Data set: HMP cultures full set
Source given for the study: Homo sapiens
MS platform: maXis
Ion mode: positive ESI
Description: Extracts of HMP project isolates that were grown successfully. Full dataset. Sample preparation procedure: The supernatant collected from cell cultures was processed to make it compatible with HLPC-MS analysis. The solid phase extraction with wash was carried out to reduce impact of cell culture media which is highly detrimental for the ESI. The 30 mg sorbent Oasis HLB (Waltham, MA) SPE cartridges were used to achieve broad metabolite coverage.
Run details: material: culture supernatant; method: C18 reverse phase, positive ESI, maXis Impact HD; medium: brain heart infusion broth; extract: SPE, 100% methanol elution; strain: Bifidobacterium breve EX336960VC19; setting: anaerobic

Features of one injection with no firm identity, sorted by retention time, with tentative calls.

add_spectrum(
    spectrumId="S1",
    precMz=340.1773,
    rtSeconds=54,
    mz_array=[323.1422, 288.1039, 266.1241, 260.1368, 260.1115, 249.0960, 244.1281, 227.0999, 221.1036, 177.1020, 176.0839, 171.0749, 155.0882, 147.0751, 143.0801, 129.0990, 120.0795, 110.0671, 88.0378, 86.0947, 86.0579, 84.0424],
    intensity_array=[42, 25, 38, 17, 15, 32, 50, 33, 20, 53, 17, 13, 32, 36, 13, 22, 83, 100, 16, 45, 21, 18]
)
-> Ion formula probably C18H22N5O2+. A better scan would help confirm this. Much of the strong signal is not assigned to this ion.

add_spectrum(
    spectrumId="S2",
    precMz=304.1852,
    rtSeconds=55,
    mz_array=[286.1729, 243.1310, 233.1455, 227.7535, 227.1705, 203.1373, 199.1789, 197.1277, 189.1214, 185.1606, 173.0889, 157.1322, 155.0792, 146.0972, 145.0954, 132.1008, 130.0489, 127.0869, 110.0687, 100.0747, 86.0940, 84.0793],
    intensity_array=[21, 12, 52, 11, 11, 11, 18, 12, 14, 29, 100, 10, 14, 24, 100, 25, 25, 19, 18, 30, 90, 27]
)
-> Ion formula probably C13H26N3O5+. Another ion of the same compound would help confirm this.

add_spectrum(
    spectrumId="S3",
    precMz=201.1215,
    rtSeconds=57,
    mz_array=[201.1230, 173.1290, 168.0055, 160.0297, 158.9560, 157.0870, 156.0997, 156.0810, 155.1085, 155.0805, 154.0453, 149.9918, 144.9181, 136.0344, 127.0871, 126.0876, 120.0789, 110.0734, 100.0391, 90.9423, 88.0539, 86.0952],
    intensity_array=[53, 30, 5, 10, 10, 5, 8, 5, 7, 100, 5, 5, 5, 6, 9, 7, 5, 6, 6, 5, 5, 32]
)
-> Ion C9H17N2O3+, likely [M+H]+ of C9H16N2O3; structure open. A better scan would help confirm this. (p = 0.77)

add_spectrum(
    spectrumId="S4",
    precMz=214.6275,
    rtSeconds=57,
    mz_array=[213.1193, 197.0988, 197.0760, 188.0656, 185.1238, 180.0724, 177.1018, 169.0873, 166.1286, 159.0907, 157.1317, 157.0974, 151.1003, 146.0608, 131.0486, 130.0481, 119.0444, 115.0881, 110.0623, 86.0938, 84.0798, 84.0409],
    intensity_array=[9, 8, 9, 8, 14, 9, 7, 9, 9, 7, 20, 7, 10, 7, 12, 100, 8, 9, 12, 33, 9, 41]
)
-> No annotation.

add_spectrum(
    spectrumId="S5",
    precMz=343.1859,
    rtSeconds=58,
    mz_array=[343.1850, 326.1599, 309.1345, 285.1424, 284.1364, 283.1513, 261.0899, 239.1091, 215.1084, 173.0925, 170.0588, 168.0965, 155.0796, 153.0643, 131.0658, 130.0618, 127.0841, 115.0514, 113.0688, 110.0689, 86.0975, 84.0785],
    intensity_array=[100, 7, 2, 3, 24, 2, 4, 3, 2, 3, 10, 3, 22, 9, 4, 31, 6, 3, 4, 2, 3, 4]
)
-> Peaks explained: 326.1599 C17H20N5O2+, 170.0588 C11H8NO+, 130.0618 C4H8N3O2+. [M+H]+ of C17H22N6O2; a weak lead is NC(N)=NCCCC1NC(=O)C(Cc2c[nH]c3ccccc23)NC1=O or something close to it. (p = 0.50).
Structure candidates for C17H22N6O2 [M+H]+, most likely first: NC(N)=NCCCC1NC(=O)C(Cc2c[nH]c3ccccc23)NC1=O: 50% | something else: 50%

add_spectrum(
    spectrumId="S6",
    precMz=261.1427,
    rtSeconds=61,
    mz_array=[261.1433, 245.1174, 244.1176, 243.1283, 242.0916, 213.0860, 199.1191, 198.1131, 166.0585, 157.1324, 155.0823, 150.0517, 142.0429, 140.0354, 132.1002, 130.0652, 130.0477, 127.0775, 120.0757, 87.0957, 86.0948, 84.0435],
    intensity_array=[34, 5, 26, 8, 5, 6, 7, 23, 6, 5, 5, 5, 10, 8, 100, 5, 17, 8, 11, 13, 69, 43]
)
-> The ion is C11H21N2O5+. A better scan would help confirm this.

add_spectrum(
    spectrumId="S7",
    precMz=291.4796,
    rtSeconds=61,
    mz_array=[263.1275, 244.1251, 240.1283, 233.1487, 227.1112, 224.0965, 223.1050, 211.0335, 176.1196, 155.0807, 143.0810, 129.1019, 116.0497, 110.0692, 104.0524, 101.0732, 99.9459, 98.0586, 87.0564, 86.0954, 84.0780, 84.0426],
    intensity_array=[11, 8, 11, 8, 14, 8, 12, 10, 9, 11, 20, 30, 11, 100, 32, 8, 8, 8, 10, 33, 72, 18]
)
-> Fragments with one fitting formula: 86.0954 C5H12N+. Possible markers: 86.0954 (leucine or isoleucine immonium).

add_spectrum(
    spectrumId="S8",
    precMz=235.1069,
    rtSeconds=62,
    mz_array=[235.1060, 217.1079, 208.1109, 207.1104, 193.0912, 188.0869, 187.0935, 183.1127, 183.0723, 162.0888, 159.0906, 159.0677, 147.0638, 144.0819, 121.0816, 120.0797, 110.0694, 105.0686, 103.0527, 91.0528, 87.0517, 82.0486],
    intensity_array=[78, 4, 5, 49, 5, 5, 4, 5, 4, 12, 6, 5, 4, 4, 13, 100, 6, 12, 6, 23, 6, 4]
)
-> Fragment formulas: 159.0906 C10H11N2+, 105.0686 C8H9+, 103.0527 C8H7+, 91.0528 C7H7+. Ion C12H15N2O3+, likely [M+H]+ of C12H14N2O3; structure open. (p = 0.84).
Structure candidates for C12H14N2O3 [M+H]+, most likely first: CYCLO(-PHE-SER), O=C1NC(Cc2ccccc2)C(=O)NC1CO: 12% | CC(=N)C(=O)NC(Cc1ccccc1)C(=O)O (in silico): 4% | something else: 84%

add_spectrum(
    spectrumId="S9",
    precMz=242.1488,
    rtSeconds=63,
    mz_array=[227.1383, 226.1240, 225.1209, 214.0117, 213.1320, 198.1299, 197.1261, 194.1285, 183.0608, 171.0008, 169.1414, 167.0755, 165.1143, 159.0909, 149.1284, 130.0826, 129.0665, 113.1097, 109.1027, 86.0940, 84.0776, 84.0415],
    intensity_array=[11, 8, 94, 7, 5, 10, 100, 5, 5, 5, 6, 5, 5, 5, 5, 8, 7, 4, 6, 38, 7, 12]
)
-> The ion is C11H20N3O3+. A better scan would help confirm this. Much of the strong signal is not assigned to this ion.

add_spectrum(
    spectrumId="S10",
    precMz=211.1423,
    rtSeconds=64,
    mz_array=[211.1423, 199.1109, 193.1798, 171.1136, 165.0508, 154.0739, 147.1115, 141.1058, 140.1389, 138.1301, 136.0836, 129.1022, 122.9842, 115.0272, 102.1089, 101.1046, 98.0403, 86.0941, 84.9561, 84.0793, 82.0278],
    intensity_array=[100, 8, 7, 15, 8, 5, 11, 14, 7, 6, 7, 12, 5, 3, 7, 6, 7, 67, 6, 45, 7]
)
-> Ion formula probably C11H19N2O2+. A better scan would help confirm this.

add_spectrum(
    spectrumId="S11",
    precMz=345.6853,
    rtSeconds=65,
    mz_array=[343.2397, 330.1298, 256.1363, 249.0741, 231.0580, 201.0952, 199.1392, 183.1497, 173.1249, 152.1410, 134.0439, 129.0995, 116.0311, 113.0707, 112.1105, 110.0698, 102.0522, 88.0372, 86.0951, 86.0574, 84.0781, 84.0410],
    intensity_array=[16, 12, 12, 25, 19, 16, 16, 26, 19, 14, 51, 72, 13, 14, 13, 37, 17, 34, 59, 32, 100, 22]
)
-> Fragments with one fitting formula: 113.0707 C5H9N2O+, 112.1105 C7H14N+, 86.0951 C5H12N+. Possible markers: 86.0951 (leucine or isoleucine immonium).

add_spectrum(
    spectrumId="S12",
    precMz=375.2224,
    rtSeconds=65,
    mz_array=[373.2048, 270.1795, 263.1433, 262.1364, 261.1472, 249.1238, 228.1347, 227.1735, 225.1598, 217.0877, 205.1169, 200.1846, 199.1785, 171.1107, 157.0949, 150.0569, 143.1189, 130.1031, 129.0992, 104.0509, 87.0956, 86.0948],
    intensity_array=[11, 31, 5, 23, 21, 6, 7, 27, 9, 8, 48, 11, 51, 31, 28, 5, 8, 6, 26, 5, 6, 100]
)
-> Ion formula probably C16H31N4O6+. A better scan would help confirm this.

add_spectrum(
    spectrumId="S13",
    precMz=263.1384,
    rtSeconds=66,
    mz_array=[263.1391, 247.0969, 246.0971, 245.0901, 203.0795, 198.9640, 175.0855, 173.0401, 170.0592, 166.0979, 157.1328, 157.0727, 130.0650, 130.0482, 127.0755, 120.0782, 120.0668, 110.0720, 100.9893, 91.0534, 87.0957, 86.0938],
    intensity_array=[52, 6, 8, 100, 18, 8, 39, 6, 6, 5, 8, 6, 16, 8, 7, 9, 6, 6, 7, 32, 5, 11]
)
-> Ion formula probably C14H19N2O3+. A better scan would help confirm this.

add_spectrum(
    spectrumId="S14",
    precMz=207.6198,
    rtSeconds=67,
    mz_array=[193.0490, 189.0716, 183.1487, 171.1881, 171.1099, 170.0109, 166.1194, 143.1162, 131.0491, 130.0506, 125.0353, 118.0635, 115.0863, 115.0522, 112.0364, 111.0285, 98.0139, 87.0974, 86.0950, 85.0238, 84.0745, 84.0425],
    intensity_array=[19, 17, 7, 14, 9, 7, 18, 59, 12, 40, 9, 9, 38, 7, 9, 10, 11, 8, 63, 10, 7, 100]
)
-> No confident match or formula.

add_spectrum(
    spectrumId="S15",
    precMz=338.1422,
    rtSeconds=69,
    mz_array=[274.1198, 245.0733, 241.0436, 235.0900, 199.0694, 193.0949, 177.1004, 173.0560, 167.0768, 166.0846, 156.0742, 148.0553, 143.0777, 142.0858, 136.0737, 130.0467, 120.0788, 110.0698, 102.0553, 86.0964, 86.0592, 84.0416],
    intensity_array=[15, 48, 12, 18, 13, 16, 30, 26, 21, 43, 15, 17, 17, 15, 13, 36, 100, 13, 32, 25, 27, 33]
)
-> Fragments with one fitting formula: 102.0553 C4H8NO2+, 86.0964 C5H12N+, 86.0592 C4H8NO+. Possible markers: 86.0964 (leucine or isoleucine immonium).

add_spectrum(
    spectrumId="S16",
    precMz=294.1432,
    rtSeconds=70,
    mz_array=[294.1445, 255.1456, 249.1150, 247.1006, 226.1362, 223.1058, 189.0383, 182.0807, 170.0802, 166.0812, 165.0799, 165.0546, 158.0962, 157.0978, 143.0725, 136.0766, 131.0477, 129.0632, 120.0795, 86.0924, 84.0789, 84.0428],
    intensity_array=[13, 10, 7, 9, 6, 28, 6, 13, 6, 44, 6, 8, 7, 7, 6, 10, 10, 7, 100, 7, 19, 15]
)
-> Ion C14H20N3O4+, likely [M+H]+ of C14H19N3O4; structure open. (p = 0.80).
Structure candidates for C14H19N3O4 [M+H]+, most likely first: NC(=O)C(Cc1ccccc1)NC(=O)CCC(N)C(=O)O: 19% | Ala-Gly-Phe, CC(N)C(=O)NCC(=O)NC(Cc1ccccc1)C(=O)O: 6% | something else: 75%

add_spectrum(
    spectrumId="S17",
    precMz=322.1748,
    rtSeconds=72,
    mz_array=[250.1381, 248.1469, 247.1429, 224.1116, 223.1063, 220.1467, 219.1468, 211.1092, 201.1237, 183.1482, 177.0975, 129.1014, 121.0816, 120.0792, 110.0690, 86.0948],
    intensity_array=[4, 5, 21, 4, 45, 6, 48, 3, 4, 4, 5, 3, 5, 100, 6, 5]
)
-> [M+H]+ of C16H23N3O4; probably Val-Phe-Gly, CC(C)C(N)C(=O)NC(Cc1ccccc1)C(=O)NCC(=O)O or a near isomer. Likely class: Polypeptides. (p = 0.76).
Structure candidates for C16H23N3O4 [M+H]+, most likely first: Val-Phe-Gly, CC(C)C(N)C(=O)NC(Cc1ccccc1)C(=O)NCC(=O)O: 76% | something else: 24%

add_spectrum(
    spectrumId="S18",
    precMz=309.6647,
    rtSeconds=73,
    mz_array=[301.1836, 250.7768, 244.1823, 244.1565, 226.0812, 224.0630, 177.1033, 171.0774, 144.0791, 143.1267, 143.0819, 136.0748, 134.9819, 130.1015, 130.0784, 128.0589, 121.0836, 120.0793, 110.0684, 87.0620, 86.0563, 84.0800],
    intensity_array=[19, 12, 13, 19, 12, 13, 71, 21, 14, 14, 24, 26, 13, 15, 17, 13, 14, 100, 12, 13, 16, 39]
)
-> Fragments with one fitting formula: 84.0800 C5H10N+. Possible markers: 84.0800 (lysine or pipecolate immonium).

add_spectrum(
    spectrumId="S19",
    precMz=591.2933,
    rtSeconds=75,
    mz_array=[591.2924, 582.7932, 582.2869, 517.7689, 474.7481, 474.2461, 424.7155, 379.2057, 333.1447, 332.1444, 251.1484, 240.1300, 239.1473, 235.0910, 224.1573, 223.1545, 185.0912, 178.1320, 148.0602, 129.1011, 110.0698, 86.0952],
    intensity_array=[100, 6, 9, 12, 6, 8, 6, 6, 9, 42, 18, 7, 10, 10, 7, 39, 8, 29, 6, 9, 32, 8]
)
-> Fragments with one fitting formula: 86.0952 C5H12N+. Possible markers: 86.0952 (leucine or isoleucine immonium).

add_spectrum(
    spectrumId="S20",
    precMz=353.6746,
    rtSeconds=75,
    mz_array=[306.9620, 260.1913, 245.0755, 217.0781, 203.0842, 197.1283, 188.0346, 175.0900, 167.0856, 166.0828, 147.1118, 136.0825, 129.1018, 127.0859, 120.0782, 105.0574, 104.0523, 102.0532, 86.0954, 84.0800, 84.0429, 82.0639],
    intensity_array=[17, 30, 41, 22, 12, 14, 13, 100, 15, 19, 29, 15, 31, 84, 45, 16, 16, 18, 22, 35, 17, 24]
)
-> Fragments with one fitting formula: 147.1118 C6H15N2O2+, 86.0954 C5H12N+, 84.0800 C5H10N+. Possible markers: 86.0954 (leucine or isoleucine immonium), 84.0800 (lysine or pipecolate immonium).

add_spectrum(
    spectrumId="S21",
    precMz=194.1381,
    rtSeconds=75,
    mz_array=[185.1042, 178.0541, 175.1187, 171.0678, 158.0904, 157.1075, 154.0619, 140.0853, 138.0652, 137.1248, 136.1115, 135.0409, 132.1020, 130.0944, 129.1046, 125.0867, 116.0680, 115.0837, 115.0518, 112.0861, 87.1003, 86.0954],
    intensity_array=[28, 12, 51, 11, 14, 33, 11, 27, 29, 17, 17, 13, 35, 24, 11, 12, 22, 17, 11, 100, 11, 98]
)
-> Fragments with one fitting formula: 86.0954 C5H12N+. Possible markers: 86.0954 (leucine or isoleucine immonium).

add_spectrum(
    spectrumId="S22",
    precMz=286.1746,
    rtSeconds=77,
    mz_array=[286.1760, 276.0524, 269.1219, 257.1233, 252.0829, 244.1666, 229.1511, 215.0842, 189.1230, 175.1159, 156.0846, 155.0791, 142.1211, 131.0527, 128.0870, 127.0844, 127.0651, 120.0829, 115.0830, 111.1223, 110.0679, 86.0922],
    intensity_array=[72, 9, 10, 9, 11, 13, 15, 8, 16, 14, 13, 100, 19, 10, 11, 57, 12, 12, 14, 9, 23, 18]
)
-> The ion is C13H24N3O4+. A better scan would help confirm this.
